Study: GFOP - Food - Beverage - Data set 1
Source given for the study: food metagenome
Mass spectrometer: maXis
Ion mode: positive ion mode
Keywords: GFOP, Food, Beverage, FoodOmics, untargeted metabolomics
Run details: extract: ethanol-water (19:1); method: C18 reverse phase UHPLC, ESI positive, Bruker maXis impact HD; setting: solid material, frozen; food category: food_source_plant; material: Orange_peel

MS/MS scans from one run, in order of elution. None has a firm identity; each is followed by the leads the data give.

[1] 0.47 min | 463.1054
    (225.0365 5) (C8H10NaO6+)
    (226.0409 3)
    (227.0529 3) (C8H12NaO6+)
    (243.0494 30) (C10H11O7+)
    (244.0495 5)
    (245.1031 3)
    (299.0729 12) (C11H16NaO8+)
    (327.0320 2) (C11H12NaO10+)
    (371.0557 4)
    (373.0717 6)
    (389.0679 32) (C13H18NaO12+ (loss of C3H6O2))
    (390.0722 6)
    (445.0925 6)
    (463.1049 100) (C16H24NaO14+ precursor)
Assignment: Ion formula probably C16H24NaO14+.

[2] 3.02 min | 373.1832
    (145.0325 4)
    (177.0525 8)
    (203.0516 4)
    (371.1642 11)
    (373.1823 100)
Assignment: Composition C16H30NaO8+; not identified further. Another ion of the same compound would help confirm this.

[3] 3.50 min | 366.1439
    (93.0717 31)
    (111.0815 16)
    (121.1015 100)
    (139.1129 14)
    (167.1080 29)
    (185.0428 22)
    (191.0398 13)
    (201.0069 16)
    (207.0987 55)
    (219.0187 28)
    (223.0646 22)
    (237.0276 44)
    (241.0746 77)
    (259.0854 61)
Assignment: By mass alone: 121.1015 C9H13+.

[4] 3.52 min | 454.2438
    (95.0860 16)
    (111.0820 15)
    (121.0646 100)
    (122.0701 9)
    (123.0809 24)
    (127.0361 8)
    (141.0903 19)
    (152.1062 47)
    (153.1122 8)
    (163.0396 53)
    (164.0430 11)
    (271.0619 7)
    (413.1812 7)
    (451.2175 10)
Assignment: By mass alone: 123.0809 C8H11O+, 121.0646 C8H9O+, 95.0860 C7H11+.

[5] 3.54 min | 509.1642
    (121.0665 4)
    (131.0483 8) (C9H7O+)
    (145.0286 4) (C9H5O2+)
    (177.0545 6) (C10H9O3+)
    (185.0456 3)
    (202.0622 3) (C12H10O3+•)
    (329.0865 8) (C14H17O9+)
    (365.1199 7) (C16H22NaO8+)
    (366.1282 3) (C16H23NaO8+•)
    (447.1670 23)
    (448.1690 5)
    (449.1423 10) (C20H26NaO10+ (loss of C2H4O2))
    (450.1488 3) (C20H27NaO10+•)
    (509.1633 100) (C22H30NaO12+ precursor)
Assignment: Ion formula probably C22H30NaO12+. Another ion of the same compound would help confirm this.

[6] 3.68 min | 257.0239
    (69.0463 41)
    (125.0154 100) (C7H6Cl+)
    (126.0158 7)
    (127.0119 24)
    (136.0073 29) (C8H5Cl+•)
    (138.0038 10)
    (146.9749 9)
    (153.0095 31) (C8H6ClO+)
    (154.0189 9)
    (170.9758 54) (C8H5Cl2+ (loss of C3H6N2O))
    (172.9735 29)
    (188.9879 19)
    (190.9838 10)
    (257.0241 71) (C11H11Cl2N2O+ precursor)
Assignment: [M+H]+ of C11H10Cl2N2O; best candidate, uncertain: 1-(2,4-dichlorophenyl)-2-imidazol-1-ylethanol, OC(Cn1ccnc1)c1ccc(Cl)cc1Cl. Likely class: Benzene and substituted derivatives.
Candidates for C11H10Cl2N2O [M+H]+, with the chance of each: 0.68 1-(2,4-dichlorophenyl)-2-imidazol-1-ylethanol, OC(Cn1ccnc1)c1ccc(Cl)cc1Cl; 0.32 not listed

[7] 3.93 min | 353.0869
    (117.0338 7) (C8H5O+)
    (143.0006 9)
    (145.0282 43) (C9H5O2+)
    (147.0432 25) (C9H7O2+)
    (149.0580 8)
    (153.0191 80) (C7H5O4+)
    (177.0551 69) (C10H9O3+)
    (201.0077 10)
    (203.0206 8)
    (219.0183 14)
    (237.0266 16)
    (273.0757 100) (C15H13O5+ (loss of CH4O4))
    (274.0776 10)
    (347.0419 14)
Assignment: Likely formula C16H16O9 ([M+H]+, ion C16H17O9+).

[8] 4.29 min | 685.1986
    (127.0381 9) (C6H7O3+)
    (163.0393 8) (C9H7O3+)
    (177.0553 8) (C10H9O3+)
    (347.0393 3)
    (362.0589 6)
    (375.1086 10) (C19H19O8+)
    (376.1101 4)
    (377.0863 100) (C18H17O9+)
    (378.0914 22)
    (379.0972 3)
    (391.1090 3)
    (622.0278 15)
    (623.0390 3)
Assignment: Likely formula C30H36O18 ([M+H]+, ion C30H37O18+). Likely class: Flavonoids.
Candidates for C30H36O18 [M+H]+, with the chance of each: 0.13 COc1cc(-c2oc3c(OC)c(O)c(OC)c(O)c3c(=O)c2OC2OC(CO)C(O)C(O)C2OC2OC(C)C(O)C(O)C2O)ccc1O; 0.87 not listed

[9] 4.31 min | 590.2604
    (121.0650 3)
    (127.0389 5) (C6H7O3+)
    (131.0489 12) (C9H7O+)
    (145.0499 2)
    (152.1056 4)
    (282.1488 100) (C18H20NO2+)
    (283.1522 21)
    (284.1572 2)
    (289.0732 11) (C18H11NO3+•)
    (324.1605 3)
    (444.2014 10) (C24H30NO7+)
    (445.2016 3)
Assignment: Ion formula probably C30H40NO11+.

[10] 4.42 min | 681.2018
    (147.0429 5)
    (163.0399 11) (C9H7O3+)
    (177.0547 13) (C10H9O3+)
    (326.1398 3)
    (360.0820 7)
    (375.1082 100) (C19H19O8+)
    (376.1101 29)
    (377.0868 19) (C18H17O9+)
    (378.0940 3)
    (622.0281 11)
    (678.3750 3)
    (679.1710 14)
Assignment: Ion formula probably C31H37O17+.

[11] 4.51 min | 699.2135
    (147.0429 2)
    (163.0400 5)
    (177.0539 14) (C10H9O3+)
    (287.1224 4)
    (331.0840 3)
    (347.0765 2)
    (391.1022 100) (C19H19O9+)
    (392.1075 22)
    (393.0655 9) (C14H17O13+)
    (393.1153 4)
    (697.2349 4)
Assignment: Tentatively CC1OC(OCC2OC(Oc3c(-c4ccc(OCCO)c(O)c4)oc4cc(OCCO)cc(O)c4c3=O)C(O)C(O)C2O)C(O)C(O)C1O or a related isomer (C31H38O18, [M+H]+). Likely class: Flavonoids.
Candidates for C31H38O18 [M+H]+, with the chance of each: 0.38 CC1OC(OCC2OC(Oc3c(-c4ccc(OCCO)c(O)c4)oc4cc(OCCO)cc(O)c4c3=O)C(O)C(O)C2O)C(O)C(O)C1O; 0.15 CC1OC(OCC2OC(Oc3c(-c4ccc(O)c(OCCO)c4)oc4cc(OCCO)cc(O)c4c3=O)C(O)C(O)C2O)C(O)C(O)C1O; 0.12 CC1OC(OCC2OC(Oc3c(-c4ccc(OCCO)c(OCCO)c4)oc4cc(O)cc(O)c4c3=O)C(O)C(O)C2O)C(O)C(O)C1O; 0.07 CC1OC(OCC2OC(Oc3c(-c4ccc(O)c(OCCO)c4)oc4cc(O)cc(OCCO)c4c3=O)C(O)C(O)C2O)C(O)C(O)C1O; 0.07 CC1OC(OCC2OC(Oc3c(-c4ccc(O)c(O)c4)oc4cc(OCCO)cc(OCCO)c4c3=O)C(O)C(O)C2O)C(O)C(O)C1O; 0.21 not listed

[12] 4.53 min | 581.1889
    (145.0229 2)
    (177.0554 5) (C10H9O3+)
    (331.0775 6)
    (332.0833 3)
    (371.0801 2)
    (389.0880 30) (C19H17O9+)
    (390.0958 3)
    (404.1111 12) (C20H20O9+•)
    (405.1153 3)
    (419.0652 3)
    (419.1321 100) (C21H23O9+)
    (420.1364 21)
    (421.1270 2)
    (439.0512 2)
Assignment: Tentatively COc1ccc(-c2oc3c(OC)c(OC)c(OC)c(OC)c3c(=O)c2OC2OC(CO)C(O)C(O)C2O)cc1OC or a related isomer (C27H32O14, [M+H]+). Likely class: Flavonoids.
Candidates for C27H32O14 [M+H]+, with the chance of each: 0.11 COc1ccc(-c2oc3c(OC)c(OC)c(OC)c(OC)c3c(=O)c2OC2OC(CO)C(O)C(O)C2O)cc1OC; 0.89 not listed

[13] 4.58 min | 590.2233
    (85.0299 3)
    (103.0403 2)
    (127.0388 11) (C6H7O3+)
    (131.0491 99) (C9H7O+)
    (132.0534 11)
    (137.0627 6)
    (145.0506 6)
    (154.0860 2)
    (284.1275 100) (C17H18NO3+)
    (285.1306 22)
    (287.0918 3)
    (347.0758 4) (C17H15O8+)
    (453.0747 2)
Assignment: Ion formula probably C29H36NO12+.

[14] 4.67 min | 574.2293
    (109.0290 7) (C6H5O2+)
    (121.0654 6) (C8H9O+)
    (127.0397 14) (C6H7O3+)
    (131.0501 43) (C9H7O+)
    (145.0497 7) (C6H9O4+)
    (177.0534 5)
    (268.1329 100) (C17H18NO2+)
    (269.1361 12)
    (326.1110 5)
    (345.0953 4)
    (347.0762 6) (C17H15O8+)
    (389.1241 5) (C20H21O8+)
    (405.1158 4)
Assignment: Ion formula probably C29H36NO11+.

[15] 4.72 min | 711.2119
    (145.0272 4)
    (163.0399 5) (C9H7O3+)
    (177.0555 18) (C10H9O3+)
    (390.0928 5)
    (405.1176 100) (C20H21O9+)
    (406.1212 23)
    (407.1222 10)
    (622.0403 4)
Assignment: Likely formula C32H38O18 ([M+H]+, ion C32H39O18+).
